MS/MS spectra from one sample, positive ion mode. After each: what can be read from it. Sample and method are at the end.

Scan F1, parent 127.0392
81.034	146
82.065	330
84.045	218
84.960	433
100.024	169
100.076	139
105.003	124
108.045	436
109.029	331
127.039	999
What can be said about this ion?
Neutral losses: H2O to 109.029, CH2O2 to 81.034. By mass alone: 109.029 C6H5O2+, 81.034 C5H5O+. Formula: undetermined. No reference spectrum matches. Observed at 21 s.

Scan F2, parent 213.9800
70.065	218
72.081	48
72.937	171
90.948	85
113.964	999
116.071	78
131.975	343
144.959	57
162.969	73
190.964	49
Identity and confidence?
Likely inorganic or metal-containing ion. Observed at 22 s.

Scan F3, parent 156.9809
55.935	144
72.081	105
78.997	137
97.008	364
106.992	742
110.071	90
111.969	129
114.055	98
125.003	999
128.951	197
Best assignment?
Formula: undetermined. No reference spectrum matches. Observed at 23 s.

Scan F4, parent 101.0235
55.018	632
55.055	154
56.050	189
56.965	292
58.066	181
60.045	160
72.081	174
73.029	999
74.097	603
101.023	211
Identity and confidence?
Ion formula probably C4H5O3+. The call may need more than this one scan. Observed at 23 s.

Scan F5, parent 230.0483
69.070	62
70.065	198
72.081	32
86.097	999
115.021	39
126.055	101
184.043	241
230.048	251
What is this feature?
Composition C9H12NO4S+; not identified further. A better scan would help confirm this. Observed at 37 s.

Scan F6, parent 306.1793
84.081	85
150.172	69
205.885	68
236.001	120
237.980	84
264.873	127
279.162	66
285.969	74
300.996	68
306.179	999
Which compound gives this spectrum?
Composition C14H25N3NaO3+; not identified further. Another ion of the same compound would help confirm this. Observed at 47 s.

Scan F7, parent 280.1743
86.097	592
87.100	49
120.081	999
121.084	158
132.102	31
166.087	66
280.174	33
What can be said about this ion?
Ion formula probably C15H23N2O3+. What was isolated is the M+1 isotope of that ion. Observed at 155 s.

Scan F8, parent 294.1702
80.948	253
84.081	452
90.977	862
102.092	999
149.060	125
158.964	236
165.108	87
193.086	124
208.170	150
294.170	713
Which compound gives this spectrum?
Composition C16H24NO4+; not identified further. A better scan would help confirm this. Observed at 170 s.
Assigned peaks: 294.170 precursor; 208.170 C13H22NO+; 193.086 C11H13O3+; 149.060 C9H9O2+; 102.092 C5H12NO+; 84.081 C5H10N+

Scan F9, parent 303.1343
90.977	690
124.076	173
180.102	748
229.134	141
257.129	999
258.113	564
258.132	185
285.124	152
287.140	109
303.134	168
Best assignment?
C16H19N2O4+; most likely C16H18N2O4 as [M+H]+. No structure assigned. Observed at 184 s.
Assigned peaks: 303.134 precursor; 285.124 C16H17N2O3+; 258.113 C15H16NO3+; 257.129 C15H17N2O2+; 229.134 C14H17N2O+; 180.102 C10H14NO2+; 124.076 C7H10NO+

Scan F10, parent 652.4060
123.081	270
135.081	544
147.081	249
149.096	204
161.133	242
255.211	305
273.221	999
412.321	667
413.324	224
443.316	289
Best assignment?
By mass alone: 161.133 C12H17+, 149.096 C10H13O+, 135.081 C9H11O+, 123.081 C8H11O+. Formula: undetermined. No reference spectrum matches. Observed at 195 s.

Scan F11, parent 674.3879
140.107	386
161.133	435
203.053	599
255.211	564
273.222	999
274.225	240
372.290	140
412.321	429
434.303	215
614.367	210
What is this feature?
Neutral losses: C2H4O2 to 614.367. By mass alone: 161.133 C12H17+, 140.107 C8H14NO+. Formula: undetermined. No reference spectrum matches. Observed at 195 s.

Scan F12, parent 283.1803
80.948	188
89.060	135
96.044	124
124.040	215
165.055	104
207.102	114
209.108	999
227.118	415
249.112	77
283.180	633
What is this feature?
Neutral losses: C4H8 to 227.118. By mass alone: 96.044 C5H6NO+, 89.060 C4H9O2+. Formula candidates: C18H23N2O+, score 0.35. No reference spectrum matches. Observed at 196 s.

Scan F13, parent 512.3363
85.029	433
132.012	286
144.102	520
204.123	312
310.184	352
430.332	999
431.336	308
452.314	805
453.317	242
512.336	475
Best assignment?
By mass alone: 144.102 C7H14NO2+, 85.029 C4H5O2+. Formula: undetermined. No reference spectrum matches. Observed at 223 s.

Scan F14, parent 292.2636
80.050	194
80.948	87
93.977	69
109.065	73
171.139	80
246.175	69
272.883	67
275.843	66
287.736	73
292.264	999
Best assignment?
Ion formula probably C19H34NO+. A better scan would help confirm this. Observed at 231 s.

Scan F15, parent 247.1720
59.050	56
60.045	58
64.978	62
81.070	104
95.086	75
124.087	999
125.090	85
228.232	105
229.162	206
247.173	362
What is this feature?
Possibly a dimer of the ion at 124.087. Neutral losses: H2O to 229.162. By mass alone: 59.050 C3H7O+. Formula: undetermined. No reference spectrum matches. Observed at 241 s.

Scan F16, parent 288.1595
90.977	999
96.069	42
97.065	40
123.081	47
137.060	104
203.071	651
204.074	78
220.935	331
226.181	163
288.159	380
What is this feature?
Composition C17H22NO3+; not identified further. Much of the strong signal is not assigned to this ion. Observed at 242 s.

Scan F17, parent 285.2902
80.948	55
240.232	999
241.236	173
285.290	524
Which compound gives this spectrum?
Likely N-[3-(Dimethylamino)propyl]dodecanamide, CCCCCCCCCCCC(=O)NCCCN(C)C or a close isomer (C17H36N2O, [M+H]+). Class: Fatty Acyls. Observed at 251 s.
Assigned peaks: 285.290 precursor; 240.232 C15H30NO+
Candidates for C17H36N2O [M+H]+, with the chance of each: N-[3-(Dimethylamino)propyl]dodecanamide, CCCCCCCCCCCC(=O)NCCCN(C)C, p=88%; not listed, p=12%

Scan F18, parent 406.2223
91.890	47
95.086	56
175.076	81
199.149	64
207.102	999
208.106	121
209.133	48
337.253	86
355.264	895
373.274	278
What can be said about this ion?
Ion formula probably C22H32NO6+. A better scan would help confirm this. Much of the strong signal is not assigned to this ion. Observed at 256 s.

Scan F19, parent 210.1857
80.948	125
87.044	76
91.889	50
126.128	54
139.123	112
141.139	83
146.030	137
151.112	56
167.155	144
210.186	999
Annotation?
Ion formula probably C13H24NO+. Another ion of the same compound would help confirm this. Observed at 258 s.

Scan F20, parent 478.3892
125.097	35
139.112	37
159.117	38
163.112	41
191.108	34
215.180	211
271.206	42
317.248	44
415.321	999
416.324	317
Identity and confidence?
Ion formula probably C29H52NO4+. Observed at 283 s.
Assigned peaks: 415.321 C27H43O3+; 317.248 C21H33O2+; 215.180 C16H23+; 163.112 C11H15O+

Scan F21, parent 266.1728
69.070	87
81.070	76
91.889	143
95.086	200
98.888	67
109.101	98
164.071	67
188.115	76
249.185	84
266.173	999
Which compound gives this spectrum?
Composition C13H25NNaO3+; not identified further. Another ion of the same compound would help confirm this. Observed at 291 s.

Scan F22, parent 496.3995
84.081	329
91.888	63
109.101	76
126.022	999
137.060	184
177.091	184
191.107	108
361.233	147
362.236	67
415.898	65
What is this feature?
Ion formula probably C29H54NO5+. Another ion of the same compound would help confirm this. Much of the strong signal is not assigned to this ion. Observed at 301 s.

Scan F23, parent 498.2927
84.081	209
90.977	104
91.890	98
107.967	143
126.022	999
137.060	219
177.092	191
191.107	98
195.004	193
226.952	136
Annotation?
By mass alone: 137.060 C8H9O2+, 84.081 C5H10N+. Often a marker: 84.081 (lysine or pipecolate immonium); isomers are possible. Formula: undetermined. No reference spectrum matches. Observed at 301 s.

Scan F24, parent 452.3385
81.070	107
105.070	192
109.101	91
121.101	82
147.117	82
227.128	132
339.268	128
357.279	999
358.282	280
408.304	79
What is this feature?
Tentatively CC(=O)OC1CC2CC(O)CCC2(C)C2CCC3(C)C(C(C)CCC(=O)O)CCC3C12 or a related isomer (C26H42O5, [M+NH4]+). Class: Steroids and steroid derivatives. Observed at 339 s.
Assigned peaks: 357.279 C24H37O2+; 339.268 C24H35O+; 227.128 C12H19O4+; 147.117 C11H15+; 121.101 C9H13+; 109.101 C8H13+; 105.070 C8H9+; 81.070 C6H9+
Candidates for C26H42O5 [M+NH4]+, with the chance of each: CC(=O)OC1CCC2(C)C(CCC3C2CC(O)C2(C)C(C(C)CCC(=O)O)CCC32)C1, p=25%; CC(=O)OC1CCC2(C)C(C1)CC(O)C1C2CCC2(C)C(C(C)CCC(=O)O)CCC12, p=13%; CC(=O)OC1CC2CC(O)CCC2(C)C2CCC3(C)C(C(C)CCC(=O)O)CCC3C12, p=13%; CC(=O)OC1CC2C(CCC3CC(O)CCC32C)C2CCC(C(C)CCC(=O)O)C12C, p=7%; not listed, p=42%

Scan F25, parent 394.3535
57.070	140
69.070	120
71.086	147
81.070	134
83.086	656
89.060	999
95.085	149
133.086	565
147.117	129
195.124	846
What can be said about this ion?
C21H48NO5+; most likely C21H44O5 as [M+NH4]+. No structure assigned. Class: Organooxygen compounds. Observed at 387 s.
Assigned peaks: 195.124 C8H19O5+; 147.117 C11H15+; 95.085 C7H11+; 83.086 C6H11+; 81.070 C6H9+; 71.086 C5H11+; 69.070 C5H9+; 57.070 C4H9+
Candidates for C21H44O5 [M+NH4]+, with the chance of each: 2-[2-[2-(2-tridecoxyethoxy)ethoxy]ethoxy]ethanol, CCCCCCCCCCCCCOCCOCCOCCOCCO, p=10%; not listed, p=90%

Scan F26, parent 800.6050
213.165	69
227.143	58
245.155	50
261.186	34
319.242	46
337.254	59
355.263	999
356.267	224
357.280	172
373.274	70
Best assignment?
Ion formula probably C48H82NO8+. Observed at 410 s.
Assigned peaks: 373.274 C24H37O3+; 357.280 C24H37O2+; 355.263 C24H35O2+; 337.254 C24H33O+; 319.242 C24H31+; 245.155 C16H21O2+; 227.143 C16H19O+; 213.165 C16H21+
Candidates for C48H78O8 [M+NH4]+, with the chance of each: CC(CCC(=O)O)C1CCC2C3C(O)CC4CC(OC(=O)CCC(C)C5CCC6C7C(O)CC8CC(O)CCC8(C)C7CC(O)C56C)CCC4(C)C3CCC12C, p=24%; CC(CCC(=O)OC1CCC2(C)C(C1)CC(O)C1C2CC(O)C2(C)C(C(C)CCC(=O)O)CCC12)C1CCC2C3CCC4CC(O)CCC4(C)C3CC(O)C12C, p=16%; CC(CCC(=O)OC1CCC2(C)C(C1)CC(O)C1C2CC(O)C2(C)C(C(C)CCC(=O)O)CCC12)C1CCC2C3C(O)CC4CC(O)CCC4(C)C3CCC12C, p=15%; not listed, p=45%

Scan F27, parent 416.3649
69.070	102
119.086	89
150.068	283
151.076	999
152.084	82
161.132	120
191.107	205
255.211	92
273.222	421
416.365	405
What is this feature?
By mass alone: 161.132 C12H17+, 151.076 C9H11O2+, 119.086 C9H11+, 69.070 C5H9+. Formula: undetermined. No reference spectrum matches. Observed at 417 s.

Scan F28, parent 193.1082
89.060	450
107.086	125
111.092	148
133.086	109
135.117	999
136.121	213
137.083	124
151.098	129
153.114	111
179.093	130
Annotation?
Neutral losses: C2H2O to 151.098, C2H4O2 to 133.086. By mass alone: 153.114 C7H13N4+, 151.098 C7H11N4+, 137.083 C6H9N4+, 135.117 C10H15+, 133.086 C6H13O3+, 111.092 C6H11N2+, 89.060 C4H9O2+. Often a marker: 89.060 (polyethylene glycol unit); isomers are possible. Formula: undetermined. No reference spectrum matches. Observed at 426 s.

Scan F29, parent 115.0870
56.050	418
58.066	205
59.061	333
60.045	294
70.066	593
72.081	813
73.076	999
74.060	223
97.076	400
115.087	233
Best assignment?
C5H11N2O+; most likely C5H10N2O as [M+H]+. No structure assigned. Observed at 492 s.
Assigned peaks: 115.087 precursor; 97.076 C5H9N2+; 74.060 C3H8NO+; 73.076 C3H9N2+; 72.081 C4H10N+; 70.066 C4H8N+; 60.045 C2H6NO+; 59.061 C2H7N2+; 58.066 C3H8N+; 56.050 C3H6N+

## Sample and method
Organism: Homo sapiens
Mass spectrometer: Q Exactive
Preparation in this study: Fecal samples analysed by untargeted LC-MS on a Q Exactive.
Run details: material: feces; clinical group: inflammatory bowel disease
Data set: IBD Stool Samples Metabolomics
Keywords: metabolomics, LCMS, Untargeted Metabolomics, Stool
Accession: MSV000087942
